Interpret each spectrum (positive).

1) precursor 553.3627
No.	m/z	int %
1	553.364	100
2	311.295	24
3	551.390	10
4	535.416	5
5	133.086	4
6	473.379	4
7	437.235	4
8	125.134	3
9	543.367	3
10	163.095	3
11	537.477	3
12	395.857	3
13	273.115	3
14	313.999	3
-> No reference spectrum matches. No confident formula. tR 473 s.

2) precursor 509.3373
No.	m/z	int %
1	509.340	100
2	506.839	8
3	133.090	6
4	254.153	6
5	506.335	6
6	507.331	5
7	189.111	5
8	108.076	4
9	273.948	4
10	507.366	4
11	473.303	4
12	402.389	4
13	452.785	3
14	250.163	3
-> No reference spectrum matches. No confident formula. tR 475 s.

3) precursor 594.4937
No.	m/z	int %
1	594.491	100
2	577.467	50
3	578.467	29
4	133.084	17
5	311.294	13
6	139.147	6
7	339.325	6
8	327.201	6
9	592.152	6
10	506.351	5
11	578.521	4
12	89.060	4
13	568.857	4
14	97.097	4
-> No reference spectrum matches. Ranked ion formulas (unconfirmed): C32H68NO8+ (68% of fragment height). The first would be C32H64O8 as [M+NH4]+. Assuming C32H68NO8+: fragments: 578.467 C31H64NO8+, 577.467 C32H65O8+, 327.201 C14H31O8+, 311.294 C20H39O2+, 139.147 C10H19+. Losses from the precursor: NH3 to 577.467. tR 482 s.

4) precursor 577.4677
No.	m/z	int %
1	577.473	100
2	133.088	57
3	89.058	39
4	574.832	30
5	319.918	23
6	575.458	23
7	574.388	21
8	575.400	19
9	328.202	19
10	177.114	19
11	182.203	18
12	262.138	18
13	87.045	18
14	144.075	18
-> Tentative composition C32H65O8+. Much of the strong signal is not assigned to this ion. tR 483 s.

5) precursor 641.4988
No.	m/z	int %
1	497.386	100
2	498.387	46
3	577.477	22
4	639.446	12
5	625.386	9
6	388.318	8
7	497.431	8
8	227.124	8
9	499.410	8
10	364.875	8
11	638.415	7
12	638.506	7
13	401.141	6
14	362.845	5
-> Tentative composition C37H69O8+. Estimated probability 0.83. tR 571 s.
Annotated peaks: 497.386 C29H53O6+; 497.431 C34H57O2+; 577.477 C36H65O5+ (loss of CH2O2 + H2O)

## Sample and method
Source: Homo sapiens
Mass spectrometer: maXis
Preparation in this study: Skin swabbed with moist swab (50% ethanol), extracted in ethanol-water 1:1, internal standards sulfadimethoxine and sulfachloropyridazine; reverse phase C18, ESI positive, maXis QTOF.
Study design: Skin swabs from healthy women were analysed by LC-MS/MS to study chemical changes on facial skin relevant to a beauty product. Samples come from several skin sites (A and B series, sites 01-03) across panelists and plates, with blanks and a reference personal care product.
Method: C18 reverse phase, ESI positive, maXis
Extract: ethanol-water 1:1
Material: facial skin swab
Clinical group: healthy
Dataset: Shiseido skin samples
